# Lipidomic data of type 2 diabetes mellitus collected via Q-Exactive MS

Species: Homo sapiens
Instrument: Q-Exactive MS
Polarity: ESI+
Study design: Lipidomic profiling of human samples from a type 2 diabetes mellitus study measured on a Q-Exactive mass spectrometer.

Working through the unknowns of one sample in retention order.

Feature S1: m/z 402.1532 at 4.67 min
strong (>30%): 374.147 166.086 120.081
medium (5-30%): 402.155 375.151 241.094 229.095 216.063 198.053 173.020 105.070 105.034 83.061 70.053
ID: Small ions: 120.081 C8H10N+, 105.070 C8H9+, 83.061 C4H7N2+.

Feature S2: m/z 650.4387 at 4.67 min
strong (>30%): 184.073 [C5H15NO4P+]
medium (5-30%): 650.438 [C33H65NO9P+ (precursor)] 125.000 [C2H6O4P+] 86.097 [C5H12N+]
ID: A weak lead: PC 25:1;O, C33H65NO9P, [M]+.

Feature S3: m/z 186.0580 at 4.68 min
strong (>30%): 186.058 [C8H12NO2S+ (precursor)]
medium (5-30%): 168.047 [C8H10NOS+ (loss of H2O)] 106.065 [C7H8N+ (loss of CH4O2S)]
weak (<5%): 130.159 125.000 93.058 [C6H7N+•] 88.022 [C3H6NS+ (loss of C5H6O2)] 84.960
ID: Ion formula probably C8H12NO2S+.
